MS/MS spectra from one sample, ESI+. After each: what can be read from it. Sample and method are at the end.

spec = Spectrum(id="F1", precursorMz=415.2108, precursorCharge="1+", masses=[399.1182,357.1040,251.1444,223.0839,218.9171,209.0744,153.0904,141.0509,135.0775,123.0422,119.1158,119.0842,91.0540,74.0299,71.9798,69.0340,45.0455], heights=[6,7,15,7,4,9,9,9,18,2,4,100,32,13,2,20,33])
Small ions: 91.0540 C7H7+, 69.0340 C4H5O+. Possible markers: 91.0540 (benzyl or tropylium). Formula: undetermined. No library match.

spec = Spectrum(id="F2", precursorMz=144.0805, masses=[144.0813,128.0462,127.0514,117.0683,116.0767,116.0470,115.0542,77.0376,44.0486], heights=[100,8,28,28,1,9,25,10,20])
Ion formula probably C10H10N+. The call may need more than this one scan.

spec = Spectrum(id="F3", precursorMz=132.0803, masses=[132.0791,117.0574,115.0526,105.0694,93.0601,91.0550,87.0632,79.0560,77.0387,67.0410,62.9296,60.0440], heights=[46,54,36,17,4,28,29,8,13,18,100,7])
Precursor loses HCN to 105.0694. Ion formula probably C9H10N+. The call may need more than this one scan.

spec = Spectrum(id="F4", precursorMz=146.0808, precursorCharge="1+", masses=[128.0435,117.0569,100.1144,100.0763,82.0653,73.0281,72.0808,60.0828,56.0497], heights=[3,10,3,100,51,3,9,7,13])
Precursor loses CH2O2 to 100.0763, CH2O2 + H2O to 82.0653. [M+H]+ of C6H11NO3; best candidate, uncertain: CN1CC(O)CC1C(=O)O.
Possible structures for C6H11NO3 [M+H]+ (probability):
  CN1CC(O)CC1C(=O)O (61%)
  O=C(O)C1CCC(O)CN1 (7%)
  (4-hydroxy-1-methylpyrrolidin-2-yl) formate, CN1CC(O)CC1OC=O (4%)
  none of these (28%)

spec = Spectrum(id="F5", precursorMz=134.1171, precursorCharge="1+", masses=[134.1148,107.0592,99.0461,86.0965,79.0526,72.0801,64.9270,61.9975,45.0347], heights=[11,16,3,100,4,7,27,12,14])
Ion formula probably C6H16NO2+. The call may need more than this one scan.

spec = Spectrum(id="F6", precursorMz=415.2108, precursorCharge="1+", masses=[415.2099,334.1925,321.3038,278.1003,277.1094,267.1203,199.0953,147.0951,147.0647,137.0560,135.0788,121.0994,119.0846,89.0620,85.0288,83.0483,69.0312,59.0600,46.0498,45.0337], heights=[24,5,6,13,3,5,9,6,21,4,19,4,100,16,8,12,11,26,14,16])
Ion formula probably C24H31O6+.
Possible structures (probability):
  Dimethyldibenzylidene sorbitol, Cc1ccc(C2OC3COC(c4ccc(C)c(C)c4)OC3C(C(O)CO)O2)cc1C as [M+H]+ (18%)
  CCc1ccc(C2OC3COC(c4ccc(CC)cc4)OC3C(C(O)CO)O2)cc1 as [M+H]+ (7%)
  Schizandrin, COc1cc2c(c(OC)c1OC)-c1c(cc(OC)c(OC)c1OC)CC(C)(O)C(C)C2 as [M+H-H2O]+ (4%)
  Cc1ccc(C2OC3COC(c4ccc(C)cc4C)OC3C(C(O)CO)O2)c(C)c1 as [M+H]+ (3%)
  none of these (68%)

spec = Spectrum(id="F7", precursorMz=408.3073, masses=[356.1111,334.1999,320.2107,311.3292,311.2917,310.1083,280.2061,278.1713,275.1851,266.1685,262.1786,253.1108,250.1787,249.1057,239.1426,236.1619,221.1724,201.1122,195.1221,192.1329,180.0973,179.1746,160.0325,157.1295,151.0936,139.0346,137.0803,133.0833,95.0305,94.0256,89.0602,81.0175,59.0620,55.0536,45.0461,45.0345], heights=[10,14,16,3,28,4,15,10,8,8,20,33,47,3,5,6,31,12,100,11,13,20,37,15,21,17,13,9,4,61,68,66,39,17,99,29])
Small ions: 89.0602 C4H9O2+, 55.0536 C4H7+, 45.0345 C2H5O+. Possible markers: 89.0602 (polyethylene glycol unit). Formula: undetermined. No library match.

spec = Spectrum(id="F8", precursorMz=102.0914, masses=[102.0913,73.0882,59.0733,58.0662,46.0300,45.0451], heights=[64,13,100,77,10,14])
Ion formula probably C5H12NO+. The call may need more than this one scan.
Possible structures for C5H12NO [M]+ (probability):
  Glycine betaine aldehyde, C[N+](C)(C)CC=O (51%)
  none of these (49%)

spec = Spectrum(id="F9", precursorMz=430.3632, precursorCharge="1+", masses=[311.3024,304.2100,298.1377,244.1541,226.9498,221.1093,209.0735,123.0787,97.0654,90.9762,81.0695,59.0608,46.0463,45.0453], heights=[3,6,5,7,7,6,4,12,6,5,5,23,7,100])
Small ions: 97.0654 C6H9O+, 81.0695 C6H9+, 59.0608 C2H7N2+. Ranked ion formulas (unconfirmed): C23H48N3O4+ (54% of fragment height). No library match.

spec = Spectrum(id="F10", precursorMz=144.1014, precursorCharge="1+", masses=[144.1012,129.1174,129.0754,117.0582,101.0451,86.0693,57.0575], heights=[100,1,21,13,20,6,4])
The ion is C7H14NO2+.

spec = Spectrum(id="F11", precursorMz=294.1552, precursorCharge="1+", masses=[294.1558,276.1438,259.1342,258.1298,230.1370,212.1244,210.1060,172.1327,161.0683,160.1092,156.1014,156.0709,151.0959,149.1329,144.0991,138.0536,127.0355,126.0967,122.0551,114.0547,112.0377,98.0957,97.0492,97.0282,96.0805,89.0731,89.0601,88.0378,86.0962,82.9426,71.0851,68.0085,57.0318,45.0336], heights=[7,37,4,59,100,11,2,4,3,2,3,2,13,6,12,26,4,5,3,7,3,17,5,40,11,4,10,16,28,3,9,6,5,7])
Precursor loses H2O to 276.1438. Likely formula C12H23NO7 ([M+H]+, ion C12H24NO7+).

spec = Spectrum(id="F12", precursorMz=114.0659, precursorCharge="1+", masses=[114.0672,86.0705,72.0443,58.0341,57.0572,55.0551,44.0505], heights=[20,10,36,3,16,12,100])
[M+H]+ of C4H7N3O, probably Creatinine, CN1CC(=O)NC1=N.
Possible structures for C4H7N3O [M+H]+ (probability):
  Creatinine, CN1CC(=O)NC1=N (80%)
  none of these (20%)

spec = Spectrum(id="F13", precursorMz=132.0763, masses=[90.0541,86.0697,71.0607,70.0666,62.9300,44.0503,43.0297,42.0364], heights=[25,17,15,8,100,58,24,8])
Ion formula probably C4H10N3O2+. The call may need more than this one scan.
Possible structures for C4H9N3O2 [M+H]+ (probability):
  Creatine, CN(CC(=O)O)C(=N)N (32%)
  none of these (68%)

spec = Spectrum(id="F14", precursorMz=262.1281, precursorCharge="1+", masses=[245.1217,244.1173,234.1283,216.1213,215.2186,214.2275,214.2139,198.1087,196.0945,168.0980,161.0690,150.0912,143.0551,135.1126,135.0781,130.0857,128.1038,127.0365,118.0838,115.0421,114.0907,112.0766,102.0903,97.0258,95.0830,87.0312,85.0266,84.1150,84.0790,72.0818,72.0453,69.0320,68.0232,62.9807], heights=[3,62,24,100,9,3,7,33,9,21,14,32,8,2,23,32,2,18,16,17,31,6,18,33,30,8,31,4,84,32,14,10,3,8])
Precursor loses H2O to 244.1173, C5H8O4 to 130.0857. The ion is C11H20NO6+. This scan alone may not settle the call.

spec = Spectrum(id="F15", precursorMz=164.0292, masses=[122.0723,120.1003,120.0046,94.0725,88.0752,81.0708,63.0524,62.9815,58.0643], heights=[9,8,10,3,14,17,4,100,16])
Formula: undetermined. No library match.

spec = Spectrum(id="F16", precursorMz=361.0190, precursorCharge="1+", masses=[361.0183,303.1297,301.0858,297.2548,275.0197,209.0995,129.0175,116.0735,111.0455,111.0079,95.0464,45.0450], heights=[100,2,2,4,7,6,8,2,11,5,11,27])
Precursor loses C3H2O3 to 275.0197. Small ions: 111.0079 C5H3O3+. Formula: undetermined. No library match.

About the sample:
Sample origin: Homo sapiens
Instrument: 6545 Q-TOF LC/MS
Dataset: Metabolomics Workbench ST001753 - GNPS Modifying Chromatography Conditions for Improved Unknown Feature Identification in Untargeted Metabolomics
